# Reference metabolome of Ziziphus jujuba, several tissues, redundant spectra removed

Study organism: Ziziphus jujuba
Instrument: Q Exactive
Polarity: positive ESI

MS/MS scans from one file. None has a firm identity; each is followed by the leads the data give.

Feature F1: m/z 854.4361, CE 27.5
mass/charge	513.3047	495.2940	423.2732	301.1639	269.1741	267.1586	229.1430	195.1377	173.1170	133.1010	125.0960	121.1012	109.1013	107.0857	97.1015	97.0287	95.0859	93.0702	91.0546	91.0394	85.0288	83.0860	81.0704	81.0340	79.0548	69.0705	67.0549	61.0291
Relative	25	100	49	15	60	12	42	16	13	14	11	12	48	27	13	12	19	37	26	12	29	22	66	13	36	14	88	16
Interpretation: Fragments with one fitting formula: 173.1170 C9H17O3+, 133.1010 C10H13+, 125.0960 C8H13O+, 121.1012 C9H13+, 109.1013 C8H13+, 107.0857 C8H11+, 97.1015 C7H13+, 97.0287 C5H5O2+, 95.0859 C7H11+, 93.0702 C7H9+, 91.0546 C7H7+, 91.0394 C3H7O3+, 85.0288 C4H5O2+, 83.0860 C6H11+, 81.0704 C6H9+, 81.0340 C5H5O+, 79.0548 C6H7+.

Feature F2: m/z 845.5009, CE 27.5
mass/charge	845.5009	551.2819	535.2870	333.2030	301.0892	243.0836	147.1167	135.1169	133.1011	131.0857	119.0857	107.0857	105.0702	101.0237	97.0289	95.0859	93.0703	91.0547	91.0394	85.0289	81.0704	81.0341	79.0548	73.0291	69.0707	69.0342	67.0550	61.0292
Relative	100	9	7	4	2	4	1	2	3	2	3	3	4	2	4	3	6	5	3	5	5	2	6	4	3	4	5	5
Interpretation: Fragments with one fitting formula: 147.1167 C11H15+, 135.1169 C10H15+, 133.1011 C10H13+, 131.0857 C10H11+, 119.0857 C9H11+, 107.0857 C8H11+, 105.0702 C8H9+, 101.0237 C4H5O3+, 97.0289 C5H5O2+, 95.0859 C7H11+, 93.0703 C7H9+, 91.0547 C7H7+, 91.0394 C3H7O3+, 85.0289 C4H5O2+, 81.0704 C6H9+, 81.0341 C5H5O+, 79.0548 C6H7+.

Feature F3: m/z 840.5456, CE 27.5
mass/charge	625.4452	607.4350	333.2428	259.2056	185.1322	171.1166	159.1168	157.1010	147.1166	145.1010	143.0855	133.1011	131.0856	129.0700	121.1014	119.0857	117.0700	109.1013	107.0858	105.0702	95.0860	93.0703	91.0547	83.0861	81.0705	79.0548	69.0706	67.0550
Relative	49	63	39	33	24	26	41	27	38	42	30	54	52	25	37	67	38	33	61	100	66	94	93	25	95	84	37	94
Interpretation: Fragments with one fitting formula: 171.1166 C13H15+, 159.1168 C12H15+, 157.1010 C12H13+, 147.1166 C11H15+, 145.1010 C11H13+, 143.0855 C11H11+, 133.1011 C10H13+, 131.0856 C10H11+, 129.0700 C10H9+, 121.1014 C9H13+, 119.0857 C9H11+, 117.0700 C9H9+, 109.1013 C8H13+, 107.0858 C8H11+, 105.0702 C8H9+, 95.0860 C7H11+, 93.0703 C7H9+, 91.0547 C7H7+, 83.0861 C6H11+, 81.0705 C6H9+, 79.0548 C6H7+.

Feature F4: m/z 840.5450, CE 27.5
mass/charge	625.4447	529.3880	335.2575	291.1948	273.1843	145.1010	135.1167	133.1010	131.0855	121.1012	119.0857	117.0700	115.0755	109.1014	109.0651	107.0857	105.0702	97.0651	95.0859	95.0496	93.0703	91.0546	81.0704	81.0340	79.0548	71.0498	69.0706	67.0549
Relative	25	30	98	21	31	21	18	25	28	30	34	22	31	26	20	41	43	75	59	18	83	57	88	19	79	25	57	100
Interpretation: Fragments with one fitting formula: 145.1010 C11H13+, 135.1167 C10H15+, 133.1010 C10H13+, 131.0855 C10H11+, 121.1012 C9H13+, 119.0857 C9H11+, 117.0700 C9H9+, 115.0755 C6H11O2+, 109.1014 C8H13+, 109.0651 C7H9O+, 107.0857 C8H11+, 105.0702 C8H9+, 97.0651 C6H9O+, 95.0859 C7H11+, 95.0496 C6H7O+, 93.0703 C7H9+, 91.0546 C7H7+, 81.0704 C6H9+, 81.0340 C5H5O+, 79.0548 C6H7+.

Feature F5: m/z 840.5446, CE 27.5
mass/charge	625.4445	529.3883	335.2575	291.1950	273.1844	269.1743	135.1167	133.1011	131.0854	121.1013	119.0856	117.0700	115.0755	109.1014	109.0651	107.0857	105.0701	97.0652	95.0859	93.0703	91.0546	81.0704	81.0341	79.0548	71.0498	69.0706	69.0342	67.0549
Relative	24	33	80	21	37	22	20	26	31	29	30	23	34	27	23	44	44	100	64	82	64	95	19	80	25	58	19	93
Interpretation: Fragments with one fitting formula: 135.1167 C10H15+, 133.1011 C10H13+, 131.0854 C10H11+, 121.1013 C9H13+, 119.0856 C9H11+, 117.0700 C9H9+, 115.0755 C6H11O2+, 109.1014 C8H13+, 109.0651 C7H9O+, 107.0857 C8H11+, 105.0701 C8H9+, 97.0652 C6H9O+, 95.0859 C7H11+, 93.0703 C7H9+, 91.0546 C7H7+, 81.0704 C6H9+, 81.0341 C5H5O+, 79.0548 C6H7+.

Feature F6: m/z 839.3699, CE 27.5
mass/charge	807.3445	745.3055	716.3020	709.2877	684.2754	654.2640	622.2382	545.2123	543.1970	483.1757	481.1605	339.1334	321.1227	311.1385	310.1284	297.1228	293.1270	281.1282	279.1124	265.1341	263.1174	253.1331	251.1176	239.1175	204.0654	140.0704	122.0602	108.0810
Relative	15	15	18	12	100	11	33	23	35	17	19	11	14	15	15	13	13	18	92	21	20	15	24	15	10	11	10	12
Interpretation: Losses from the precursor: CH4O to 807.3445. Fragments with one fitting formula: 140.0704 C7H10NO2+, 122.0602 C7H8NO+, 108.0810 C7H10N+.

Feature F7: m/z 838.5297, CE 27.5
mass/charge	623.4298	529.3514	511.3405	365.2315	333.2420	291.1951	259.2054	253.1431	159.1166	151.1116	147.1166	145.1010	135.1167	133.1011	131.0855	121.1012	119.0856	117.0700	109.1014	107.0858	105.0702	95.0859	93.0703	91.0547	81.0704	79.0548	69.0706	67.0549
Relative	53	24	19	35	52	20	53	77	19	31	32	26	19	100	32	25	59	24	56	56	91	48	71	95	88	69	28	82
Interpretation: Best ion formula, uncertain: C45H76NO13+.
Peak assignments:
- 67.0549 C5H7+
- 69.0706 C5H9+
- 79.0548 C6H7+
- 81.0704 C6H9+
- 91.0547 C7H7+
- 93.0703 C7H9+
- 95.0859 C7H11+
- 105.0702 C8H9+
- 107.0858 C8H11+
- 109.1014 C8H13+
- 117.0700 C9H9+
- 119.0856 C9H11+
- 121.1012 C9H13+
- 131.0855 C10H11+
- 133.1011 C10H13+
- 135.1167 C10H15+
- 145.1010 C11H13+
- 147.1166 C11H15+
- 151.1116 C10H15O+
- 159.1166 C12H15+
- 253.1431 C14H21O4+
- 259.2054 C18H27O+
- 291.1951 C18H27O3+
- 333.2420 C21H33O3+
- 529.3514 C32H49O6+

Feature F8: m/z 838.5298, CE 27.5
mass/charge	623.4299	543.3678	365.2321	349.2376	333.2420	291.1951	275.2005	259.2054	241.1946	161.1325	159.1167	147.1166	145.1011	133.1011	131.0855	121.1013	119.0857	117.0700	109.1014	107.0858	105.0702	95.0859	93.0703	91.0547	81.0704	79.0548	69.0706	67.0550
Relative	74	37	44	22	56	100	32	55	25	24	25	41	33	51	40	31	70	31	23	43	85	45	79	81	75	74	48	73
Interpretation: Best ion formula, uncertain: C45H76NO13+.
Peak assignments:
- 67.0550 C5H7+
- 69.0706 C5H9+
- 79.0548 C6H7+
- 81.0704 C6H9+
- 91.0547 C7H7+
- 93.0703 C7H9+
- 95.0859 C7H11+
- 105.0702 C8H9+
- 107.0858 C8H11+
- 109.1014 C8H13+
- 117.0700 C9H9+
- 119.0857 C9H11+
- 121.1013 C9H13+
- 131.0855 C10H11+
- 133.1011 C10H13+
- 145.1011 C11H13+
- 147.1166 C11H15+
- 159.1167 C12H15+
- 161.1325 C12H17+
- 241.1946 C18H25+
- 259.2054 C18H27O+
- 275.2005 C18H27O2+
- 291.1951 C18H27O3+
- 333.2420 C21H33O3+
- 349.2376 C21H33O4+
- 365.2321 C21H33O5+
- 543.3678 C33H51O6+

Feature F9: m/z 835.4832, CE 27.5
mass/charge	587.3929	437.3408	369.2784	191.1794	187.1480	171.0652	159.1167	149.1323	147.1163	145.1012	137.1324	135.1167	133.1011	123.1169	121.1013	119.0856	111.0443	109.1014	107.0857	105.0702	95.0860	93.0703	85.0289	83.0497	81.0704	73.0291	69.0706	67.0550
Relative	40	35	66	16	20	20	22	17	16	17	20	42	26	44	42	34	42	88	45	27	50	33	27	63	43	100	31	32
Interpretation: Best ion formula, uncertain: C45H71O14+.
Peak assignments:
- 67.0550 C5H7+
- 69.0706 C5H9+
- 73.0291 C3H5O2+
- 81.0704 C6H9+
- 83.0497 C5H7O+
- 85.0289 C4H5O2+
- 93.0703 C7H9+
- 95.0860 C7H11+
- 105.0702 C8H9+
- 107.0857 C8H11+
- 109.1014 C8H13+
- 111.0443 C6H7O2+
- 119.0856 C9H11+
- 121.1013 C9H13+
- 123.1169 C9H15+
- 133.1011 C10H13+
- 135.1167 C10H15+
- 137.1324 C10H17+
- 145.1012 C11H13+
- 147.1163 C11H15+
- 149.1323 C11H17+
- 159.1167 C12H15+
- 171.0652 C8H11O4+
- 187.1480 C14H19+
- 191.1794 C14H23+
- 369.2784 C25H37O2+
- 437.3408 C30H45O2+

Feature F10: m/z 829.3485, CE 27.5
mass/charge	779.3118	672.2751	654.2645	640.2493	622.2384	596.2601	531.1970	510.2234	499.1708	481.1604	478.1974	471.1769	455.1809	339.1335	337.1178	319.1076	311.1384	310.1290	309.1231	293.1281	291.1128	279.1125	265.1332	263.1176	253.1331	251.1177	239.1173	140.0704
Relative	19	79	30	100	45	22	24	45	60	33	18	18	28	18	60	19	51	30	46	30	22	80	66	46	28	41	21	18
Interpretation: Fragments with one fitting formula: 140.0704 C7H10NO2+.

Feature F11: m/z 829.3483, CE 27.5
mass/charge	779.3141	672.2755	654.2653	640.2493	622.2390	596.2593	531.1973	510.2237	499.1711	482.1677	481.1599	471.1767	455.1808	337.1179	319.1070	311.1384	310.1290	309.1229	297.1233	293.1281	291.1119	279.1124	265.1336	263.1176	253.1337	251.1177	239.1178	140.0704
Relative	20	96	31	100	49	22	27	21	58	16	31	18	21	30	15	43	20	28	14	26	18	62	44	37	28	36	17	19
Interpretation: Fragments with one fitting formula: 140.0704 C7H10NO2+.

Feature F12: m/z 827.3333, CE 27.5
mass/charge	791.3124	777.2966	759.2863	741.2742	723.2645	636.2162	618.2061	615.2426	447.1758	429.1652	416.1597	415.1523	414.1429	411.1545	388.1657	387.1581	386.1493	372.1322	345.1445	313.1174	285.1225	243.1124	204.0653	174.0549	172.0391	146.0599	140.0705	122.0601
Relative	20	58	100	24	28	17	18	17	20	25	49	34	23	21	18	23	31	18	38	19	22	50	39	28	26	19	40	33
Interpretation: Losses from the precursor: 2 H2O to 791.3124. Fragments with one fitting formula: 146.0599 C9H8NO+, 140.0705 C7H10NO2+, 122.0601 C7H8NO+.

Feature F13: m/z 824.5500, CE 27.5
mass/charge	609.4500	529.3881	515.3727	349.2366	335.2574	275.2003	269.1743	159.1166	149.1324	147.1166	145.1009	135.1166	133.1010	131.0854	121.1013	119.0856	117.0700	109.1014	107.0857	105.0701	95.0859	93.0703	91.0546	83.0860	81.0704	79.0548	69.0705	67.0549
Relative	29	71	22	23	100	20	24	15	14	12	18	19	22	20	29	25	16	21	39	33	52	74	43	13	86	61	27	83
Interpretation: Fragments with one fitting formula: 159.1166 C12H15+, 149.1324 C11H17+, 147.1166 C11H15+, 145.1009 C11H13+, 135.1166 C10H15+, 133.1010 C10H13+, 131.0854 C10H11+, 121.1013 C9H13+, 119.0856 C9H11+, 117.0700 C9H9+, 109.1014 C8H13+, 107.0857 C8H11+, 105.0701 C8H9+, 95.0859 C7H11+, 93.0703 C7H9+, 91.0546 C7H7+, 83.0860 C6H11+, 81.0704 C6H9+, 79.0548 C6H7+.

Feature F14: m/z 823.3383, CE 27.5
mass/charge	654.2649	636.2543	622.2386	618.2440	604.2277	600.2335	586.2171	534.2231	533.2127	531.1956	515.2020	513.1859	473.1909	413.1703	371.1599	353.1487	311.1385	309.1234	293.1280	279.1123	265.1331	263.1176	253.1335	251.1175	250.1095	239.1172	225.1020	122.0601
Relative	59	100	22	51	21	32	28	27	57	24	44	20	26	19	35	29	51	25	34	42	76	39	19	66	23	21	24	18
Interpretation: Fragments with one fitting formula: 122.0601 C7H8NO+.

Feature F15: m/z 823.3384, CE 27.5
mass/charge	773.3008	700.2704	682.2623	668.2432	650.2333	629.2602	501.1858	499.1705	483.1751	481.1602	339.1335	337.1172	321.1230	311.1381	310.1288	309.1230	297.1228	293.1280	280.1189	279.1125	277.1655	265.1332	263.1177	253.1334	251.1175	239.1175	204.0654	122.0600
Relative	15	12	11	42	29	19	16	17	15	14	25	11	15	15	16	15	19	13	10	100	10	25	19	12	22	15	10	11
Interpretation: Best ion formula, uncertain: C41H51N4O14+. Class: Tetrapyrroles and derivatives.
Peak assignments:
- 122.0600 C7H8NO+
- 204.0654 C11H10NO3+
- 239.1175 C15H15N2O+
- 251.1175 C16H15N2O+
- 253.1334 C16H17N2O+
- 263.1177 C17H15N2O+
- 265.1332 C17H17N2O+
- 279.1125 C17H15N2O2+
- 280.1189 C14H18NO5+
- 293.1280 C18H17N2O2+
- 297.1228 C17H17N2O3+
- 309.1230 C18H17N2O3+
- 310.1288 C15H20NO6+
- 321.1230 C19H17N2O3+
- 339.1335 C19H19N2O4+
- 481.1602 C25H25N2O8+
- 483.1751 C22H29NO11+•
- 499.1705 C25H27N2O9+
- 501.1858 C25H29N2O9+
- 682.2623 C34H40N3O12+ loss of C7H11NO2
- 700.2704 C34H42N3O13+ loss of C7H9NO
